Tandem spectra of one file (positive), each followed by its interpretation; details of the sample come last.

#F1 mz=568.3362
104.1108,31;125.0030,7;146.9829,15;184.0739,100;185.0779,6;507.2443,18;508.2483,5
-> A weak lead: LPC 22:6, C30H50NO7P, [M+H]+. This scan alone may not settle the call. Retention 385 s.

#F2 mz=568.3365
86.1009,6;104.1116,24;120.9646,5;125.0063,6;133.1045,4;136.0128,5;146.9650,5;146.9820,8;184.0751,100;185.0812,10;201.1006,5;364.2866,5 (C22H38NO3+);385.2697,7;507.2630,7;508.2488,5;509.2015,5;552.3696,4;566.3156,4
-> A weak lead: LPC 22:6, C30H50NO7P, [M+H]+. This scan alone may not settle the call. Retention 391 s.

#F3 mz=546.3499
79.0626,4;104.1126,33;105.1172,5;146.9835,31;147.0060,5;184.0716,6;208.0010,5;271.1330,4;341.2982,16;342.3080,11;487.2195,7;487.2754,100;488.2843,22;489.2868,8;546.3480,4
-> The ion is C26H54NNaO7P+. This scan alone may not settle the call. Retention 432 s.

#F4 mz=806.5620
102.0582,6;135.0064,26;146.9811,19;151.0786,7;162.1353,5;179.0713,6 (C10H11O3+);184.0741,100;193.0784,5;319.2303,7;346.2401,5;346.8785,5;354.2761,6 (C17H41NO4P+);546.3589,6 (C28H53NO7P+);603.5424,5;623.5050,5;625.5030,7;749.5054,12;750.5616,5
-> Ion C46H81NO8P+, likely [M+H]+ of C46H80NO8P; structure open. This scan alone may not settle the call. Retention 442 s.

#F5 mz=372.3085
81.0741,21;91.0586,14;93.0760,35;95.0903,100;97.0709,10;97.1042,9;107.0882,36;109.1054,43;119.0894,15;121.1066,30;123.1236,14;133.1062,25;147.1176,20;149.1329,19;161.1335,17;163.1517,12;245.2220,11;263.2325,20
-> The ion is C21H42NO4+. This scan alone may not settle the call. Some main peaks are unassigned, so the spectrum may be mixed. Retention 466 s.

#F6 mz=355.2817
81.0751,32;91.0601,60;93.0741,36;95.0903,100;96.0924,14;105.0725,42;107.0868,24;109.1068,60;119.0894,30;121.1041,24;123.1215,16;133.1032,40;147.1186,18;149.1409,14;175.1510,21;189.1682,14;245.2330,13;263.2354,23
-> Ion formula probably C21H39O4+. This ion alone may not settle the call. Some main peaks are unassigned, so the spectrum may be mixed. Retention 467 s.

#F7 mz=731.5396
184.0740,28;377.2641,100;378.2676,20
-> The ion is C42H76NaO8+. This scan alone may not settle the call. Retention 467 s.

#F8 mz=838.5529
108.0585,5;146.9814,6;160.1134,4;184.0758,100;185.0692,5;429.2375,4;468.2102,5;487.2245,5;601.4605,5 (C34H66O6P+);651.5592,5;652.5699,4 (C43H74NO3+);655.4871,26 (C41H68O4P+);657.5022,6 (C41H70O4P+);779.4824,13;780.4858,5;781.4743,9;834.5620,5;838.5556,13 (precursor)
-> Ion formula probably C46H81NO10P+. Retention 483 s.

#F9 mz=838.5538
86.1020,6;146.9854,5 (C4H4O4P+);184.0742,100;185.0808,8 (C9H13O4+);373.2077,6;374.2174,4 (C18H32NO7+);655.4878,17 (C41H68O4P+);656.4948,5;657.5082,5;779.4793,13;838.5568,15 (precursor)
-> Ion formula probably C46H81NO10P+. Retention 492 s.

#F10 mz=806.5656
86.1029,5;146.9843,14 (C4H4O4P+);184.0746,100;185.0739,8;353.2631,5;379.2786,12;380.2818,8 (C22H38NO4+);747.4771,6;747.5131,7;750.5206,5;806.5636,7 (precursor)
-> Ion C46H81NO8P+, likely [M+H]+ of C46H80NO8P; structure open. Class: Glycerophospholipids. Retention 496 s.

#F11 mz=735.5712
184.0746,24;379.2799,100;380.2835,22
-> Ion formula probably C42H80NaO8+. This scan alone may not settle the call. Retention 497 s.

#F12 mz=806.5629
146.9836,23 (C4H4O4P+);177.1078,5;184.0744,100;185.0796,8;379.2816,6;603.5245,7;623.4893,4;625.5187,10;747.4920,7;748.4864,4;749.5042,11;806.5726,8 (precursor)
-> Ion C46H81NO8P+, likely [M+H]+ of C46H80NO8P; structure open. This scan alone may not settle the call. Retention 500 s.

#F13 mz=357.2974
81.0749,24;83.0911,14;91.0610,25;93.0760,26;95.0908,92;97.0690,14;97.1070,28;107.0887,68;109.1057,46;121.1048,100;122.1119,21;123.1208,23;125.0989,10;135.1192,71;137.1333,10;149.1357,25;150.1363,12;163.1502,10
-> The ion is C21H41O4+. Some main peaks are unassigned, so the spectrum may be mixed. Retention 501 s.

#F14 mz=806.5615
86.1039,6;146.9834,9;184.0752,100;379.2801,26;380.2835,13;749.5137,7 (C43H74O8P+ (C3H7N lost))
-> Ion formula probably C46H81NO8P+. Retention 507 s.

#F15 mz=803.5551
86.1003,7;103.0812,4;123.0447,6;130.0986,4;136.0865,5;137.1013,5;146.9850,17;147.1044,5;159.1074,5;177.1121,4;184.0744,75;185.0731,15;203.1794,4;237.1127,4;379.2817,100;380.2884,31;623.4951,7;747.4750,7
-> By mass alone: 136.0865 C7H10N3+, 123.0447 C7H7O2+. Formula: undetermined. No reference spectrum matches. Retention 508 s.

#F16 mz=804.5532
86.1031,6;103.0805,9;146.9840,30 (C4H4O4P+);147.1051,10;177.1126,7;184.0737,100;185.0775,14;191.1317,13 (C12H17NO+•);267.1899,7;379.2791,57;380.2795,25;419.2701,9 (C25H40O3P+);451.3096,8;623.4904,10;625.4990,6;665.6413,7;747.4925,11;749.4999,15 (C42H72NO8P+•)
-> Ion C46H79NO8P+, likely [M+H]+ of C46H78NO8P; structure open. This scan alone may not settle the call. Retention 511 s.

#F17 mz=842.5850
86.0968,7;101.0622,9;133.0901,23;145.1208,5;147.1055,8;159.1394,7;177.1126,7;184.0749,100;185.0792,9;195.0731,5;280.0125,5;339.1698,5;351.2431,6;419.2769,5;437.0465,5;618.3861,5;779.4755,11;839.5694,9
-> Ion formula probably C46H85NO10P+. Retention 517 s.

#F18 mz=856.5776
86.1031,8;89.0670,5;133.0874,9;146.9804,5;153.0927,5;161.1181,6 (C8H17O3+);184.0743,100;185.0795,12;205.1436,8 (C10H21O4+);235.1529,6;283.0103,6;323.1900,5;359.2088,4;424.3429,4 (C25H46NO4+);673.5198,23;674.5172,10 (C44H68NO4+);797.5095,8 (C47H74O8P+ (C3H9N lost));856.5855,10 (precursor)
-> Ion formula probably C50H83NO8P+. Retention 524 s.

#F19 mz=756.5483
146.9839,55 (C4H4O4P+);184.0743,100;185.0800,5;361.2705,5;551.4990,12;570.5208,6;573.4847,18;574.4829,6 (C36H64NO4+);694.5193,8 (C40H73NO6P+ (C2H6O2 lost));695.5106,5;697.4772,17;698.4752,7 (C38H69NO8P+ (C4H10 lost));753.5957,4;754.5417,4;756.5513,21 (precursor)
-> Ion C42H79NO8P+, likely [M+H]+ of C42H78NO8P; structure open. Class: Glycerophospholipids. Retention 525 s.

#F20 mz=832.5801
146.9852,22 (C4H4O4P+);184.0739,100;185.0792,6;649.5159,15;650.5207,10;651.5292,6;773.5109,22 (C43H75NaO8P+ (C3H9N lost));774.5127,10;775.5095,5;832.5805,25 (precursor)
-> Ion formula probably C46H84NNaO8P+. Class: Glycerophospholipids. Retention 526 s.

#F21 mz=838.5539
146.9846,6 (C4H4O4P+);184.0747,100;185.0770,11;655.4915,16;656.4937,9;779.4802,21;780.4821,10 (C42H71NO10P+ (C4H10 lost));781.4949,5;838.5550,17 (precursor)
-> Ion C46H81NO10P+, likely [M+H]+ of C46H80NO10P; structure open. This scan alone may not settle the call. Retention 527 s.

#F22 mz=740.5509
133.0886,6;146.9825,16;184.0754,100;185.0784,8;535.5107,4 (C35H67O3+);681.4781,13
-> Probably PC O-34:4, C42H78NO7P, as [M+H]+. Retention 528 s.

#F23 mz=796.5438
133.0878,4;146.9844,10 (C4H4O4P+);184.0743,100;185.0779,6;611.4712,7;613.4749,28;614.4833,8;735.4561,7;737.4710,17 (C39H71NaO9P+ (C3H9N lost));738.4813,6;739.4722,5;794.5895,4;796.5464,9 (precursor)
-> Ion formula probably C42H80NNaO9P+. Retention 530 s.

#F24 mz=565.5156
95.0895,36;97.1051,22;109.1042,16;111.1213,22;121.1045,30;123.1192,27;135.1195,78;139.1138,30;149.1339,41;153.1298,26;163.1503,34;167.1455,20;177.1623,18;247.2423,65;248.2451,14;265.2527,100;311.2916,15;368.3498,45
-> Ion formula probably C36H69O4+. This scan alone may not settle the call. Some main peaks are unassigned, so the spectrum may be mixed. Retention 532 s.

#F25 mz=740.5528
86.1005,6;146.9841,100 (C4H4O4P+);164.9950,7 (C4H6O5P+);184.0746,52;379.2783,9;381.2921,7;535.5043,28;536.5111,11;537.4828,14;557.4914,9 (C37H65O3+);558.4882,12 (C36H64NO3+);559.4660,16;560.4734,9;681.4817,57;682.4793,20 (C38H69NO7P+ (C4H10 lost));683.4654,23;684.4666,7;740.5547,33 (precursor)
-> Probably PC O-34:4, C42H78NO7P, as [M+H]+. This scan alone may not settle the call. Retention 532 s.

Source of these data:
Species: Mus musculus
MS platform: maXis 4G
Study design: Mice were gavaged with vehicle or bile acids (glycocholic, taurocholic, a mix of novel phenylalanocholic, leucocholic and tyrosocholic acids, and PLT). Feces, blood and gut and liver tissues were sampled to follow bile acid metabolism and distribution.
Run details: material: gallbladder; treatment: glycocholic acid gavage; extract: methanol-water (7:3)
Study: Bile acids gavage experiment
Tags: bile acids, mice
